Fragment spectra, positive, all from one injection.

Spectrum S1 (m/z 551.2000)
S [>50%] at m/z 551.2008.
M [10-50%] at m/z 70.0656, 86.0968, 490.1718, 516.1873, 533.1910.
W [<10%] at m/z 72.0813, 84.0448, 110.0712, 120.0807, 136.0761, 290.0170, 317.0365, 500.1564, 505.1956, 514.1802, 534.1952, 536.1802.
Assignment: Losses from the precursor: H2O to 533.1910, CH2O2 to 505.1956. By mass alone: 136.0761 C8H10NO+, 120.0807 C8H10N+, 110.0712 C5H8N3+, 86.0968 C5H12N+, 84.0448 C4H6NO+, 72.0813 C4H10N+, 70.0656 C4H8N+. Often a marker: 136.0761 (tyrosine immonium), 120.0807 (phenylalanine immonium), 110.0712 (histidine immonium); isomers are possible. Tentative formulas, best first: C24H31N4O11+ (score 0.24, explains 92%). RT 246 s.

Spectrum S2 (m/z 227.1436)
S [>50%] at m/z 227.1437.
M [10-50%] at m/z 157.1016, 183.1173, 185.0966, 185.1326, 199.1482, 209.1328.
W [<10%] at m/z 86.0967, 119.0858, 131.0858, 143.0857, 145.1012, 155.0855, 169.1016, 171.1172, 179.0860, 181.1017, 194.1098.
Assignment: Losses from the precursor: H2O to 209.1328, CO to 199.1482, C2H2O to 185.1326, C3H6 to 185.0966. By mass alone: 171.1172 C13H15+, 169.1016 C13H13+, 157.1016 C12H13+, 155.0855 C12H11+, 145.1012 C11H13+, 143.0857 C11H11+, 131.0858 C10H11+, 119.0858 C9H11+. RT 247 s.

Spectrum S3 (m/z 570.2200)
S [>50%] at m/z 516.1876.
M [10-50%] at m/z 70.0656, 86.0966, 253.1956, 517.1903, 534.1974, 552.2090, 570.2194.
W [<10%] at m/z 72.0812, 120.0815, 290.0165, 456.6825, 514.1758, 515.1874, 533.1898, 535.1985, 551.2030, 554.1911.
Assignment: Losses from the precursor: H2O to 552.2090, 3 H2O to 516.1876. By mass alone: 86.0966 C5H12N+, 70.0656 C4H8N+. Often a marker: 86.0966 (leucine or isoleucine immonium), 70.0656 (proline immonium); isomers are possible. RT 247 s.

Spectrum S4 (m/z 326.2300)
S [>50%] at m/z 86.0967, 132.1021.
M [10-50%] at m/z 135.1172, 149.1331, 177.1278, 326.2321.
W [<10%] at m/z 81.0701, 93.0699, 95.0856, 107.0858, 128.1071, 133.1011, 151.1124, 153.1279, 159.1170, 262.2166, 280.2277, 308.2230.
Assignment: By mass alone: 132.1021 C6H14NO2+, 128.1071 C7H14NO+, 107.0858 C8H11+, 95.0856 C7H11+, 93.0699 C7H9+, 86.0967 C5H12N+. Often a marker: 86.0967 (leucine or isoleucine immonium); isomers are possible. RT 249 s.

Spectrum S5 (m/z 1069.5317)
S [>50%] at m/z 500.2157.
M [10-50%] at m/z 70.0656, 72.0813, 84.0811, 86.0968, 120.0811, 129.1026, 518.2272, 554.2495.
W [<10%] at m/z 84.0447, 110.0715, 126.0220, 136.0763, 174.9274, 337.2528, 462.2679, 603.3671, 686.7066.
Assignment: By mass alone: 136.0763 C8H10NO+, 120.0811 C8H10N+, 110.0715 C5H8N3+, 86.0968 C5H12N+, 84.0811 C5H10N+, 84.0447 C4H6NO+, 72.0813 C4H10N+, 70.0656 C4H8N+. Often a marker: 120.0811 (phenylalanine immonium), 86.0968 (leucine or isoleucine immonium), 84.0811 (lysine or pipecolate immonium); isomers are possible. RT 249 s.

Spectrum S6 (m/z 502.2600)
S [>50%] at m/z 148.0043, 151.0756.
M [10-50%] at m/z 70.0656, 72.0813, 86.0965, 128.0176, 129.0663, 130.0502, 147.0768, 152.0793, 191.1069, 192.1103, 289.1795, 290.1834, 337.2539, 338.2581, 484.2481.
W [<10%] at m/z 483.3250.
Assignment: Best ion formula, uncertain: C26H41NNaO5S+. RT 252 s.
Peak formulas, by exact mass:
  m/z 484.2481 C26H39NNaO4S+ (H2O lost)
  m/z 338.2581 C22H35NaO+•
  m/z 289.1795 C18H25O3+
  m/z 191.1069 C12H15O2+
  m/z 151.0756 C9H11O2+
  m/z 148.0043 C2H7NNaO3S+
  m/z 130.0502 C5H8NO3+
  m/z 128.0176 C5H6NOS+
  m/z 86.0965 C5H12N+
  m/z 72.0813 C4H10N+
  m/z 70.0656 C4H8N+

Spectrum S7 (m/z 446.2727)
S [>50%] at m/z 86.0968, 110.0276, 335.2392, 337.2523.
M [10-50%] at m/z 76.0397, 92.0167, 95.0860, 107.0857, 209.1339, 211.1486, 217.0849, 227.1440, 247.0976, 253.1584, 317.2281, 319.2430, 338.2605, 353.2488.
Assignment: Tentative formulas, best first: C26H40NO3S+ (score 0.70, explains 86%). If right, neutral C26H39NO3S, [M+H]+. Assuming C26H40NO3S+: main product ions: 353.2488 C24H33O2+, 337.2523 C24H33O+, 335.2392 C24H31O+, 319.2430 C24H31+, 317.2281 C24H29+, 253.1584 C18H21O+, 227.1440 C16H19O+, 211.1486 C16H19+, 209.1339 C16H17+, 110.0276 C2H8NO2S+, 107.0857 C8H11+, 95.0860 C7H11+, 92.0167 C2H6NOS+, 86.0968 C5H12N+, 76.0397 C2H6NO2+. RT 252 s.

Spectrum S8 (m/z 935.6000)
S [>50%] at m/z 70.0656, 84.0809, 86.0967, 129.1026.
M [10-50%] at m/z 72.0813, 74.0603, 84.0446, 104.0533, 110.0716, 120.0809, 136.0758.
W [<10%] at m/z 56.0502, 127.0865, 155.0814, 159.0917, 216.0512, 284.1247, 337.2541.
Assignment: By mass alone: 159.0917 C10H11N2+, 136.0758 C8H10NO+, 120.0809 C8H10N+, 110.0716 C5H8N3+, 86.0967 C5H12N+, 84.0809 C5H10N+, 84.0446 C4H6NO+, 74.0603 C3H8NO+, 72.0813 C4H10N+, 70.0656 C4H8N+, 56.0502 C3H6N+. Often a marker: 136.0758 (tyrosine immonium), 120.0809 (phenylalanine immonium), 86.0967 (leucine or isoleucine immonium); isomers are possible. RT 253 s.

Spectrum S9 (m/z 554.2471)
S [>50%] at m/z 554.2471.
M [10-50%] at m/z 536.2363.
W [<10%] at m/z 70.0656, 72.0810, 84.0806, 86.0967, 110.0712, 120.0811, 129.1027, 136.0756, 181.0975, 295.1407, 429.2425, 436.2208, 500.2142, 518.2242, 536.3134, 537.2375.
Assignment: Losses from the precursor: H2O to 536.2363, 3 H2O to 500.2142. By mass alone: 86.0967 C5H12N+, 72.0810 C4H10N+, 70.0656 C4H8N+. Often a marker: 86.0967 (leucine or isoleucine immonium), 70.0656 (proline immonium); isomers are possible. RT 253 s.

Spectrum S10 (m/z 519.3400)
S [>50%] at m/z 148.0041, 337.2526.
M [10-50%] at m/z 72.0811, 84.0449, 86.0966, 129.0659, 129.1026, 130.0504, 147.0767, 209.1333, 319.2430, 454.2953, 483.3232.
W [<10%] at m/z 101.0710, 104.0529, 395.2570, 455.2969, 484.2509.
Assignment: By mass alone: 147.0767 C5H11N2O3+, 130.0504 C5H8NO3+, 129.0659 C5H9N2O2+, 101.0710 C4H9N2O+, 86.0966 C5H12N+, 84.0449 C4H6NO+, 72.0811 C4H10N+. Often a marker: 86.0966 (leucine or isoleucine immonium); isomers are possible. RT 253 s.

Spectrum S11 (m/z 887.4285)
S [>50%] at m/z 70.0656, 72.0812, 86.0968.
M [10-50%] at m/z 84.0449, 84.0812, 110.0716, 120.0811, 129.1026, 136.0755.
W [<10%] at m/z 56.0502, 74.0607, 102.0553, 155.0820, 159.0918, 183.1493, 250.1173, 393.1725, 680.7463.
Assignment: By mass alone: 159.0918 C10H11N2+, 155.0820 C7H11N2O2+, 120.0811 C8H10N+, 110.0716 C5H8N3+, 102.0553 C4H8NO2+, 86.0968 C5H12N+, 84.0812 C5H10N+, 84.0449 C4H6NO+, 74.0607 C3H8NO+, 72.0812 C4H10N+, 70.0656 C4H8N+, 56.0502 C3H6N+. Often a marker: 120.0811 (phenylalanine immonium), 110.0716 (histidine immonium), 86.0968 (leucine or isoleucine immonium); isomers are possible. RT 254 s.

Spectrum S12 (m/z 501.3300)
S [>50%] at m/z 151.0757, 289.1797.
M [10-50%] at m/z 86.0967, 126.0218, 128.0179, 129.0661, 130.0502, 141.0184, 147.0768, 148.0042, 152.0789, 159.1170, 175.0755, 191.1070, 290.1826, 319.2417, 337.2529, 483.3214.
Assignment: Losses from the precursor: H2O to 483.3214. By mass alone: 159.1170 C12H15+, 147.0768 C5H11N2O3+, 130.0502 C5H8NO3+, 129.0661 C5H9N2O2+, 86.0967 C5H12N+. Often a marker: 86.0967 (leucine or isoleucine immonium); isomers are possible. RT 254 s.

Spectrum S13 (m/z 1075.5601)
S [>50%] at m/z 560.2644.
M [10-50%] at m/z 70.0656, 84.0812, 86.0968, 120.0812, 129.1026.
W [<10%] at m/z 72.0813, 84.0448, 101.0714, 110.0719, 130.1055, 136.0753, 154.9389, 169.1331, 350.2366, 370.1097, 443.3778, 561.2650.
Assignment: By mass alone: 120.0812 C8H10N+, 86.0968 C5H12N+, 84.0812 C5H10N+, 84.0448 C4H6NO+, 72.0813 C4H10N+, 70.0656 C4H8N+. Often a marker: 120.0812 (phenylalanine immonium), 86.0968 (leucine or isoleucine immonium), 84.0812 (lysine or pipecolate immonium); isomers are possible. RT 254 s.

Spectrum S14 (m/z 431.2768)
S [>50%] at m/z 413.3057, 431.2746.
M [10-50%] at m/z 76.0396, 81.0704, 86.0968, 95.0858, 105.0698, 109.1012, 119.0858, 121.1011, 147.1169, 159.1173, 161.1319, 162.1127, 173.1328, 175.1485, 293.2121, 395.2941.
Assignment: By mass alone: 173.1328 C13H17+, 162.1127 C7H16NO3+, 159.1173 C12H15+, 147.1169 C11H15+, 121.1011 C9H13+, 119.0858 C9H11+, 109.1012 C8H13+, 105.0698 C8H9+, 95.0858 C7H11+, 86.0968 C5H12N+, 81.0704 C6H9+, 76.0396 C2H6NO2+. Often a marker: 86.0968 (leucine or isoleucine immonium); isomers are possible. RT 256 s.

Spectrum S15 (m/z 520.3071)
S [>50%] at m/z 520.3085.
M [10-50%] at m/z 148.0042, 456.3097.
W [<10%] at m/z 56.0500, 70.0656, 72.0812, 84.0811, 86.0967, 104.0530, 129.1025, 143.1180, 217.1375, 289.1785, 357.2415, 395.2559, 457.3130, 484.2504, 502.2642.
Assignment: C27H47NNaO5S+; most likely C27H47NO5S as [M+Na]+. No structure assigned. RT 258 s.
Ranked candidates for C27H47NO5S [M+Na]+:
  CC1CCC2(C)C(C1)CC(O)C1C2CCC2(C)C(C(C)CCC(=O)NCCS(=O)(=O)O)CCC12, p=8%
  CC(CCC(=O)NCCS(=O)(=O)O)C1CCC2C1(C)CCC1C3(C)CCCCC3CC(O)C12C, p=7%
  COC1CCC2(C)C(CCC3C2CCC2(C)C(C(C)CCC(=O)NCCS(=O)(=O)O)CCC32)C1 (in silico), p=7%
  CC(CCCC(=O)NCCS(=O)(=O)O)C1CCC2C3CCC4CC(O)CCC4(C)C3CCC12C (in silico), p=4%
  CC(CC(C)C1CCC2C3CCC4CC(O)CCC4(C)C3CCC12C)C(=O)NCCS(=O)(=O)O, p=4%
  not listed, p=70%
Peak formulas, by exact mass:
  m/z 520.3085 C27H47NNaO5S+ (precursor)
  m/z 456.3097 C26H43NNaO4+ (CH4OS lost)
  m/z 357.2415 C21H34NaO3+
  m/z 289.1785 C16H26NaO3+
  m/z 104.0530 C4H10NS+
  m/z 86.0967 C5H12N+
  m/z 84.0811 C5H10N+
  m/z 72.0812 C4H10N+
  m/z 56.0500 C3H6N+

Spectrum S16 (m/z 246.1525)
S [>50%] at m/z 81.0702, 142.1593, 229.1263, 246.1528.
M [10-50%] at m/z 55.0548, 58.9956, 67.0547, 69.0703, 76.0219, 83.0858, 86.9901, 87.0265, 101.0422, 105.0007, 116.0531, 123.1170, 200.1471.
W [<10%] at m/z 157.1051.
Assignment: [M+H]+ of C12H23NO2S, probably 2-octyl-1,3-thiazolidine-4-carboxylic acid, CCCCCCCCC1NC(C(=O)O)CS1. Class: Carboxylic acids and derivatives. RT 259 s.
Ranked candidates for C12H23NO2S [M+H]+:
  2-octyl-1,3-thiazolidine-4-carboxylic acid, CCCCCCCCC1NC(C(=O)O)CS1, p=70%
  not listed, p=30%
Peak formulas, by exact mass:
  m/z 246.1528 C12H24NO2S+ (precursor)
  m/z 229.1263 C12H21O2S+ (NH3 lost)
  m/z 200.1471 C11H22NS+ (CH2O2 lost)
  m/z 157.1051 C9H17S+ (C3H7NO2 lost)
  m/z 142.1593 C9H20N+
  m/z 123.1170 C9H15+
  m/z 116.0531 C5H10NS+
  m/z 105.0007 C3H5O2S+
  m/z 101.0422 C5H9S+
  m/z 87.0265 C4H7S+
  m/z 86.9901 C3H3OS+
  m/z 83.0858 C6H11+
  m/z 81.0702 C6H9+
  m/z 76.0219 C2H6NS+
  m/z 69.0703 C5H9+
  m/z 67.0547 C5H7+
  m/z 58.9956 C2H3S+
  m/z 55.0548 C4H7+

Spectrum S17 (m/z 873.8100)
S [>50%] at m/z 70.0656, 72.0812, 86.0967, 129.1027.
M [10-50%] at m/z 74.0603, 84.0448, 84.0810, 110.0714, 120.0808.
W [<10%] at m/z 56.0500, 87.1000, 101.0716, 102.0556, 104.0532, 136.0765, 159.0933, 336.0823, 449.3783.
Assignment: By mass alone: 136.0765 C8H10NO+, 120.0808 C8H10N+, 110.0714 C5H8N3+, 102.0556 C4H8NO2+, 101.0716 C4H9N2O+, 86.0967 C5H12N+, 84.0810 C5H10N+, 84.0448 C4H6NO+, 74.0603 C3H8NO+, 72.0812 C4H10N+, 70.0656 C4H8N+, 56.0500 C3H6N+. Often a marker: 120.0808 (phenylalanine immonium), 110.0714 (histidine immonium), 86.0967 (leucine or isoleucine immonium); isomers are possible. RT 260 s.

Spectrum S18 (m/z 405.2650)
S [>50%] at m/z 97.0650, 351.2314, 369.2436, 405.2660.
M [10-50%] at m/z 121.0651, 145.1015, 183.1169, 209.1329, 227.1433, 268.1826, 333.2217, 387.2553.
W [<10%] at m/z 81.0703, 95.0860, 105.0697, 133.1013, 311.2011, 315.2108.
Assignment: [M+H]+ of C24H36O5; a weak lead is 7alpha,12alpha-dihydroxy-3-oxochol-4-en-24-oate, CC(CCC(=O)O)C1CCC2C3C(O)CC4=CC(=O)CCC4(C)C3CC(O)C12C or something close to it. Class: Steroids and steroid derivatives. RT 261 s.
Ranked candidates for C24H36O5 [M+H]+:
  7alpha,12alpha-dihydroxy-3-oxochol-4-en-24-oate, CC(CCC(=O)O)C1CCC2C3C(O)CC4=CC(=O)CCC4(C)C3CC(O)C12C, p=36%
  3alpha,12alpha-Dihydroxy-6-oxo-5beta-chol-7-en-24-oic Acid, CC(CCC(=O)O)C1CCC2C3=CC(=O)C4CC(O)CCC4(C)C3CC(O)C21C, p=12%
  not listed, p=52%
Peak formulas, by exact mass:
  m/z 405.2660 C24H37O5+ (precursor)
  m/z 387.2553 C24H35O4+ (H2O lost)
  m/z 369.2436 C24H33O3+ (2 H2O lost)
  m/z 351.2314 C24H31O2+ (3 H2O lost)
  m/z 333.2217 C24H29O+ (H8O4 lost)
  m/z 315.2108 C24H27+ (H10O5 lost)
  m/z 311.2011 C21H27O2+ (C3H10O3 lost)
  m/z 268.1826 C19H24O+•
  m/z 227.1433 C16H19O+
  m/z 209.1329 C16H17+
  m/z 183.1169 C14H15+
  m/z 145.1015 C11H13+
  m/z 133.1013 C10H13+
  m/z 121.0651 C8H9O+
  m/z 105.0697 C8H9+
  m/z 97.0650 C6H9O+
  m/z 95.0860 C7H11+
  m/z 81.0703 C6H9+

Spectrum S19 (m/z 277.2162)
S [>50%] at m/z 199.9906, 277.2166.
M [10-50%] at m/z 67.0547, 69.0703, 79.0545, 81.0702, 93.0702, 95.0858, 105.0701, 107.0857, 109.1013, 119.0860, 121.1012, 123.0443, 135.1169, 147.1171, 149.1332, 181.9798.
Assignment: The ion is C18H29O2+. Class: Fatty Acyls. RT 262 s.
Peak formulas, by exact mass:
  m/z 277.2166 C18H29O2+ (precursor)
  m/z 149.1332 C11H17+
  m/z 147.1171 C11H15+
  m/z 135.1169 C10H15+
  m/z 123.0443 C7H7O2+
  m/z 121.1012 C9H13+
  m/z 119.0860 C9H11+
  m/z 109.1013 C8H13+
  m/z 107.0857 C8H11+
  m/z 105.0701 C8H9+
  m/z 95.0858 C7H11+
  m/z 93.0702 C7H9+
  m/z 81.0702 C6H9+
  m/z 79.0545 C6H7+
  m/z 69.0703 C5H9+
  m/z 67.0547 C5H7+

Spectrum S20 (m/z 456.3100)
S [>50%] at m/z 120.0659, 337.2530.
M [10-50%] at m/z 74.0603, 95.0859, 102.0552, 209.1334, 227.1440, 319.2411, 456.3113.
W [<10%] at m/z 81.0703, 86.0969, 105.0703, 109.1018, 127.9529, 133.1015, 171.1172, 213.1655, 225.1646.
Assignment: C28H42NO4+; most likely C28H45NO6 as [M+H-2H2O]+. No structure assigned. Class: Steroids and steroid derivatives. RT 263 s.
Peak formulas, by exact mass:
  m/z 456.3113 C28H42NO4+ (precursor)
  m/z 337.2530 C24H33O+
  m/z 227.1440 C16H19O+
  m/z 225.1646 C17H21+
  m/z 209.1334 C16H17+
  m/z 171.1172 C13H15+
  m/z 133.1015 C10H13+
  m/z 120.0659 C4H10NO3+
  m/z 109.1018 C8H13+
  m/z 105.0703 C8H9+
  m/z 102.0552 C4H8NO2+
  m/z 95.0859 C7H11+
  m/z 86.0969 C5H12N+
  m/z 81.0703 C6H9+
  m/z 74.0603 C3H8NO+

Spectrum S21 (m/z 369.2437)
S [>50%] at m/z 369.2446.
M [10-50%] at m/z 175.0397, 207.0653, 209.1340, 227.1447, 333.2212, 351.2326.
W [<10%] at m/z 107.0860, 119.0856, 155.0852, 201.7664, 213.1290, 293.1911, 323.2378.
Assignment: Best ion formula, uncertain: C24H33O3+. RT 264 s.
Peak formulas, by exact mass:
  m/z 369.2446 C24H33O3+ (precursor)
  m/z 351.2326 C24H31O2+ (H2O lost)
  m/z 333.2212 C24H29O+ (2 H2O lost)
  m/z 323.2378 C23H31O+ (CH2O2 lost)
  m/z 293.1911 C21H25O+ (C3H8O2 lost)
  m/z 175.0397 C10H7O3+
  m/z 155.0852 C12H11+
  m/z 119.0856 C9H11+
  m/z 107.0860 C8H11+

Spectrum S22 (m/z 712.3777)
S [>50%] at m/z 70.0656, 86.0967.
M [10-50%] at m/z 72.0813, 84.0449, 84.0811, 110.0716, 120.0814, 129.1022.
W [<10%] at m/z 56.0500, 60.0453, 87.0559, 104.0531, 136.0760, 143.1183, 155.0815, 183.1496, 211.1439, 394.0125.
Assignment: By mass alone: 136.0760 C8H10NO+, 120.0814 C8H10N+, 110.0716 C5H8N3+, 87.0559 C3H7N2O+, 86.0967 C5H12N+, 84.0811 C5H10N+, 84.0449 C4H6NO+, 72.0813 C4H10N+, 70.0656 C4H8N+. Often a marker: 120.0814 (phenylalanine immonium), 110.0716 (histidine immonium), 86.0967 (leucine or isoleucine immonium); isomers are possible. RT 264 s.

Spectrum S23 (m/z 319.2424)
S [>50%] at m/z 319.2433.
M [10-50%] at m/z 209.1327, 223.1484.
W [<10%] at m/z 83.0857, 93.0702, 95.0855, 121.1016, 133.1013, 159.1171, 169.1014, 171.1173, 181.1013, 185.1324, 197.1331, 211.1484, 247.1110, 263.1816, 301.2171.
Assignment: Best ion formula, uncertain: C24H31+. RT 265 s.
Peak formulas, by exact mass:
  m/z 319.2433 C24H31+ (precursor)
  m/z 223.1484 C17H19+ (C7H12 lost)
  m/z 211.1484 C16H19+
  m/z 209.1327 C16H17+
  m/z 197.1331 C15H17+
  m/z 185.1324 C14H17+
  m/z 181.1013 C14H13+
  m/z 171.1173 C13H15+
  m/z 169.1014 C13H13+
  m/z 159.1171 C12H15+
  m/z 133.1013 C10H13+
  m/z 121.1016 C9H13+
  m/z 95.0855 C7H11+
  m/z 93.0702 C7H9+
  m/z 83.0857 C6H11+

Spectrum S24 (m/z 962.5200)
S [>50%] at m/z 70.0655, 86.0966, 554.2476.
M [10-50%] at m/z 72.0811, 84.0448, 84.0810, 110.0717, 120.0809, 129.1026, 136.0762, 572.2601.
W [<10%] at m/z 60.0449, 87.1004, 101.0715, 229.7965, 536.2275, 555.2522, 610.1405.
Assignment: By mass alone: 136.0762 C8H10NO+, 120.0809 C8H10N+, 110.0717 C5H8N3+, 101.0715 C4H9N2O+, 86.0966 C5H12N+, 84.0810 C5H10N+, 84.0448 C4H6NO+, 72.0811 C4H10N+, 70.0655 C4H8N+, 60.0449 C2H6NO+. Often a marker: 136.0762 (tyrosine immonium), 120.0809 (phenylalanine immonium), 86.0966 (leucine or isoleucine immonium); isomers are possible. RT 265 s.

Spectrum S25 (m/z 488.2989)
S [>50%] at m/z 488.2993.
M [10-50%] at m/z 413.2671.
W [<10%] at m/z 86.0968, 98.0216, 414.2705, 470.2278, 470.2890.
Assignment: [M+Na]+ of C26H43NO6; probably glycocholic acid, CC(CCC(=O)NCC(=O)O)C1CCC2C3C(O)CC4CC(O)CCC4(C)C3CC(O)C12C or a near isomer. Class: Steroids and steroid derivatives. RT 266 s.
Ranked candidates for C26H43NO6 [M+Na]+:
  glycocholic acid, CC(CCC(=O)NCC(=O)O)C1CCC2C3C(O)CC4CC(O)CCC4(C)C3CC(O)C12C, p=37%
  CC(CCC(=O)NCC(=O)O)C1CCC2C3CC(O)C4CC(O)CCC4(C)C3CC(O)C12C, p=11%
  CC(CCC(=O)NCC(=O)O)C1CCC2C3(O)CCC4CC(O)CCC4(C)C3CC(O)C12C, p=5%
  not listed, p=47%
Peak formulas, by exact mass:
  m/z 488.2993 C26H43NNaO6+ (precursor)
  m/z 470.2890 C26H41NNaO5+ (H2O lost)
  m/z 413.2671 C24H38NaO4+ (C2H5NO2 lost)
  m/z 98.0216 C2H5NNaO2+
  m/z 86.0968 C5H12N+

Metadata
Sample origin: Mus musculus
Mass spectrometer: Q Exactive
Study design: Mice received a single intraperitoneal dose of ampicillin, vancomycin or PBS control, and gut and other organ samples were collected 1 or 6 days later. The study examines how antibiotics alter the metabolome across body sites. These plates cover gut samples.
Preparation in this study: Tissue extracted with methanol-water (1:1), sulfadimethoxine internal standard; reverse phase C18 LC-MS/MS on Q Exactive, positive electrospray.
Sample: material: ileum; extract: methanol-water (1:1); method: reverse phase C18, positive ESI, Q Exactive
Project: ABX 3D Mouse Plates 1-16
MassIVE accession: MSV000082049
